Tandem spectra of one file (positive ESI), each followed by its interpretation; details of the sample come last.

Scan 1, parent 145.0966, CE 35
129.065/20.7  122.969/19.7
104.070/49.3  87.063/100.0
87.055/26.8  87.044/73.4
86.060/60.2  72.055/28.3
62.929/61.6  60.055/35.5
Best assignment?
Composition C6H13N2O2+; not identified further. Some main peaks are unassigned, so the spectrum may be mixed. The spectrum may be mixed. tR 4.6 min.

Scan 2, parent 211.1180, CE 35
211.118/100.0(C9H15N4O2+ (precursor))  169.108/8.6(C7H13N4O+ loss of C2H2O)
152.081/68.8(C7H10N3O+ loss of C2H5NO)  95.060/64.0(C5H7N2+ loss of C4H8N2O2)
Which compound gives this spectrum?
Likely formula C9H14N4O2 ([M+H]+, ion C9H15N4O2+). Estimated probability 0.79. tR 4.7 min.

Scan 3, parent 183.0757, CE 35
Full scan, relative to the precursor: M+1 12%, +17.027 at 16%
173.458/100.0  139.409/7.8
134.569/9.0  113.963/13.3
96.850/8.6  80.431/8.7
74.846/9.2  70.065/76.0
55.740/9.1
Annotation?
Likely formula C8H10N2O3 ([M+H]+, ion C8H11N2O3+). Some main peaks are unassigned, so the spectrum may be mixed. tR 4.8 min.

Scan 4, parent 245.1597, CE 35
245.160/33.1(C10H21N4O3+ (precursor))  228.134/14.4(C10H18N3O3+ loss of NH3)
214.212/10.4  186.112/29.3(C9H16NO3+ loss of CH5N3)
172.107/23.5(C7H14N3O2+ loss of C3H7NO)  120.903/9.1
115.086/11.2(C5H11N2O+ loss of C5H10N2O2)  86.096/100.0(C5H12N+ loss of C5H9N3O3)
86.060/10.1(C4H8NO+ loss of C6H13N3O2)  70.065/14.2(C4H8N+ loss of C6H13N3O3)
Annotation?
Likely formula C10H20N4O3 ([M+H]+, ion C10H21N4O3+). Likely class: Carboxylic acids and derivatives. Estimated probability 0.83. The spectrum may be mixed. tR 4.9 min.
Possible structures for C10H20N4O3 [M+H]+ (probability): 0.05 CCC(=O)NC(CCCN=C(N)N)C(=O)OC; 0.05 C4:0 N-Acyl Arginine, CCCC(=O)NC(CCCNC(=N)N)C(=O)O (in silico); 0.90 other

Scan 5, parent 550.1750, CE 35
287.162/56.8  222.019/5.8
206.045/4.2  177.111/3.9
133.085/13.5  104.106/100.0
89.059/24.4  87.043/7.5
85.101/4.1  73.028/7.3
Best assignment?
Formula: undetermined. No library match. The spectrum may be mixed. tR 5.0 min.

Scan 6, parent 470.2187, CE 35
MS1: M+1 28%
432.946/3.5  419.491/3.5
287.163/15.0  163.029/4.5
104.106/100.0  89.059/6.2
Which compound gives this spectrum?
Ranked ion formulas (unconfirmed): C23H36NO7S+ (83% of fragment height). Under C23H36NO7S+: fragment formulas: 287.163 C18H23O3+, 104.106 C5H14NO+, 89.059 C4H9O2+. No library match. tR 5.0 min.

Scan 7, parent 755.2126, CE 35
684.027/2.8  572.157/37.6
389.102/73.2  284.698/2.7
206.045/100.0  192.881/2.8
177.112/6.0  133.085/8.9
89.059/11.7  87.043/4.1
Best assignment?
Formula: undetermined. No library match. The spectrum may be mixed. tR 5.0 min.

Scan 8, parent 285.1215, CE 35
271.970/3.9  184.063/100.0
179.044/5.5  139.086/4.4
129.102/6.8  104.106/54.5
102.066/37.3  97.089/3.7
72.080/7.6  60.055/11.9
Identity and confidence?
Formula: undetermined. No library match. tR 5.0 min.

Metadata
Organism or sample type: Homo sapiens
Instrument: Obitrap ID-X Tribrid
Clinical group: deceased body donor
Time: 790 days post-mortem
Material: tibial bone
Method: HILIC, positive ESI, metabolomics
Decomposition stage: Skeletonised
Data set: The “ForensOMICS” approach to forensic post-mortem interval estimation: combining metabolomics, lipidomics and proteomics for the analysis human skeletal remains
